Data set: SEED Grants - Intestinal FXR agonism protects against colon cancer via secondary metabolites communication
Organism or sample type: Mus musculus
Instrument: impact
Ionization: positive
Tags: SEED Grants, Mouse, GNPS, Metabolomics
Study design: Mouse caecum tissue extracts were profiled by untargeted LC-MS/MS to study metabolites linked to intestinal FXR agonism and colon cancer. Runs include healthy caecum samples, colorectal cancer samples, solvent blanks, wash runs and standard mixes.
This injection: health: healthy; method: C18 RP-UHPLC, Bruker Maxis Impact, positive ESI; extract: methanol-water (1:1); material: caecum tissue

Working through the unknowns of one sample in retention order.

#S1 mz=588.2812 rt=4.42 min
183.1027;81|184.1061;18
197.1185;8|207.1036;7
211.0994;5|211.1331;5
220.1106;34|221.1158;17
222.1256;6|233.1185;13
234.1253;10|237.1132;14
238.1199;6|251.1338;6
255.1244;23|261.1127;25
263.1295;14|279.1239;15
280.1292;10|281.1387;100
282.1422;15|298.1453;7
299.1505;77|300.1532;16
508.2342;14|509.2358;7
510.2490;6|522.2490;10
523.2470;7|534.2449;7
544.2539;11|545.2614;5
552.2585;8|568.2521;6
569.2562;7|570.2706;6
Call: Formula candidates: C29H43NNaO10+, score 0.13.

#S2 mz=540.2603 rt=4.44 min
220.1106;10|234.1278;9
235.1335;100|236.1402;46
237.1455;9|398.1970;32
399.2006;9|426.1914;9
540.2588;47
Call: Formula candidates: C28H39NNaO8+, score 0.09.

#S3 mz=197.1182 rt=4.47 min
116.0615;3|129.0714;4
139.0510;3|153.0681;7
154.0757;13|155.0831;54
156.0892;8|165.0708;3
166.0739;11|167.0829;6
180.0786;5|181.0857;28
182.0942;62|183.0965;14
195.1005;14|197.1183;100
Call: Best ion formula, uncertain: C14H14N+. The selected precursor is its M+1 isotope peak.

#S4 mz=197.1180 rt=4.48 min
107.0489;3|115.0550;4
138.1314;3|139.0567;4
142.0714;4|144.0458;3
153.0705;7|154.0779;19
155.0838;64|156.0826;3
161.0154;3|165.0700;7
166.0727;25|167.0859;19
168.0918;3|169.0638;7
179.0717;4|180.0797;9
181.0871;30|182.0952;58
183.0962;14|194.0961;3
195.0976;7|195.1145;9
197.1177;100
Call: Best ion formula, uncertain: C14H14N+. The selected precursor is its M+1 isotope peak.

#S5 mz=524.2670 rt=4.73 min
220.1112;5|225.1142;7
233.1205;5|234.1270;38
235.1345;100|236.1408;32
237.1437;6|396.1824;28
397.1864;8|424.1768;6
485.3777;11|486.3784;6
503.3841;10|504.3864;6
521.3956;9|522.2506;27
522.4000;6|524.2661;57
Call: Formula candidates: C30H38NO7+, score 0.18.

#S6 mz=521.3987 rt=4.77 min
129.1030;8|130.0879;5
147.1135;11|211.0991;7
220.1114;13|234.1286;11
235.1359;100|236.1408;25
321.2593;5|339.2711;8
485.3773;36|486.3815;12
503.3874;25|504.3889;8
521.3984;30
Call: Precursor loses H2O to 503.3874, 2 H2O to 485.3773. Best ion formula, uncertain: C30H53N2O5+. This scan alone may not settle the call. Confidence 0.89.
Possible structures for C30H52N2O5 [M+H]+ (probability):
  Lys-CDCA, CC(CCC(=O)NC(CCCCN)C(=O)O)C1CCC2C3C(O)CC4CC(O)CCC4(C)C3CCC12C: 0.05
  CCCNC(=O)CCNC(=O)CCC(C)C1CCC2C3C(O)CC4CC(O)CCC4(C)C3CC(O)C12C: 0.05
  CC(CCC(=O)NCCCCCC(=O)NO)C1CCC2C3C(O)CC4CC(O)CCC4(C)C3CCC12C: 0.04
  CC(CCC(=O)NCCCCC(N)C(=O)O)C1CCC2C3CC(O)C4CC(O)CCC4(C)C3CCC12C (in silico): 0.04
  something else: 0.82

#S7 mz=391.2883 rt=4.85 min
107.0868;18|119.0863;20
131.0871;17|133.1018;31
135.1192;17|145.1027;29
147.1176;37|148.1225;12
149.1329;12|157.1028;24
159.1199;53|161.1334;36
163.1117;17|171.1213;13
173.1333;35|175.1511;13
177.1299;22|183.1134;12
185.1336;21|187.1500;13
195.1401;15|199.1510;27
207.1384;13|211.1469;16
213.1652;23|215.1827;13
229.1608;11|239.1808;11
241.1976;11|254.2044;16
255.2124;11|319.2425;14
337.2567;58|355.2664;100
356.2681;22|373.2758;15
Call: Precursor loses H2O to 373.2758, 2 H2O to 355.2664, 3 H2O to 337.2567. Ion C24H39O4+, likely [M+H]+ of C24H38O4; structure open. Class: Steroids and steroid derivatives. Confidence 0.80.
Possible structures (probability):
  CC(CCC(=O)O)C1CCC2C3CC(=O)C4CC(O)CCC4(C)C3CCC12C as [M+H]+: 0.16
  3beta,7beta-Dihydroxychol-5-en-24-oic Acid, CC(CCC(=O)O)C1CCC2C3C(O)C=C4CC(O)CCC4(C)C3CCC12C as [M+H]+: 0.06
  Muricholic acid, CC(CCC(=O)O)C1CCC2C3C(O)C(O)C4CC(O)CCC4(C)C3CCC12C as [M+H-H2O]+: 0.04
  12alpha-hydroxy-3-oxo-5beta-cholan-24-oate, CC(CCC(=O)O)C1CCC2C3CCC4CC(=O)CCC4(C)C3CC(O)C12C as [M+H]+: 0.04
  something else: 0.70

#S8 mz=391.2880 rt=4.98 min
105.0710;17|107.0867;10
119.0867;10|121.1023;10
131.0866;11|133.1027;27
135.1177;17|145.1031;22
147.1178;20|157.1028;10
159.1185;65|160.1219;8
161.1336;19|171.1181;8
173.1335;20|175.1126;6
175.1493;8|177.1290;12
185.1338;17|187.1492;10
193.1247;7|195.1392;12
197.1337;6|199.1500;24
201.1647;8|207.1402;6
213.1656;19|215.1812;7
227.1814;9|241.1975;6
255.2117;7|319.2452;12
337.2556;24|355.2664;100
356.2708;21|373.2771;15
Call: Precursor loses H2O to 373.2771, 2 H2O to 355.2664, 3 H2O to 337.2556. Ion formula C24H39O4+; adduct and structure open. Class: Steroids and steroid derivatives. This scan alone may not settle the call. Confidence 0.98.

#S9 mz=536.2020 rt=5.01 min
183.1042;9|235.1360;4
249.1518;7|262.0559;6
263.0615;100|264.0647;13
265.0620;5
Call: Formula candidates: C22H34NO14+, score 0.20.

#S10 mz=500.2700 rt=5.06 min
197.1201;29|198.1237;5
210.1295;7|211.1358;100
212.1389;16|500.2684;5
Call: Best ion formula, uncertain: C28H38NO7+. This scan alone may not settle the call. Confidence 0.80.

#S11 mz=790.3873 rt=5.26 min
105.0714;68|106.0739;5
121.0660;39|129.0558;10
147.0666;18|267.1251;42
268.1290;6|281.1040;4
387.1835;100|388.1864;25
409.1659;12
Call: Best ion formula, uncertain: C44H56NO12+. This ion alone may not settle the call. Confidence 0.63.

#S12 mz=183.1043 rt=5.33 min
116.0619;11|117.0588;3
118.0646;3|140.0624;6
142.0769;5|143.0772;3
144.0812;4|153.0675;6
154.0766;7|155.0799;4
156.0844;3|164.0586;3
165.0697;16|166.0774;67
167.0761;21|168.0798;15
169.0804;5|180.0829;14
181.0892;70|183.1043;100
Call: Best ion formula, uncertain: C10H15O3+. Possibly formed in the source.

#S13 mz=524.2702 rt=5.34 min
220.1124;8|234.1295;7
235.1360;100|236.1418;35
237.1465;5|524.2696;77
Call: Best ion formula, uncertain: C30H38NO7+. This scan alone may not settle the call. Confidence 0.52.

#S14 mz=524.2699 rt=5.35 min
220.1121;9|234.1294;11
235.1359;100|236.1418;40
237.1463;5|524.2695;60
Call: Best ion formula, uncertain: C30H38NO7+. This scan alone may not settle the call. Confidence 0.68.
Possible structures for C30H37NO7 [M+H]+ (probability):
  COC1=CCC2(C)C3(C)c4[nH]c5ccccc5c4CC3CCC2(O)C12CC(=O)C(O)(C(C)(C)OC(C)=O)O2: 0.25
  something else: 0.75

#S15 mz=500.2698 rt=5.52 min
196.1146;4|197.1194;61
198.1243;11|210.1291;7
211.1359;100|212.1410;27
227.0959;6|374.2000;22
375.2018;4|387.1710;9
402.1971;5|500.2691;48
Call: Formula candidates: C25H42NO7S+, score 0.42; C28H38NO7+, score 0.11.

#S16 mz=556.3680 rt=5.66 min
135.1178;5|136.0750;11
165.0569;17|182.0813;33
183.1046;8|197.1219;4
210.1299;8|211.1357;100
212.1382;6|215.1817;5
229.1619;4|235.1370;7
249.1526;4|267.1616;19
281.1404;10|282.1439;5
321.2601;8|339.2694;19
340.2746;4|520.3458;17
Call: Precursor loses 2 H2O to 520.3458. [M+H]+ of C33H49NO6; best candidate, uncertain: Tyr-DCA, CC(CCC(=O)NC(Cc1ccc(O)cc1)C(=O)O)C1CCC2C3CCC4CC(O)CCC4(C)C3CC(O)C12C. Confidence 0.54.
Possible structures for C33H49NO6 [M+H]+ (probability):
  Tyr-DCA, CC(CCC(=O)NC(Cc1ccc(O)cc1)C(=O)O)C1CCC2C3CCC4CC(O)CCC4(C)C3CC(O)C12C: 0.54
  something else: 0.46
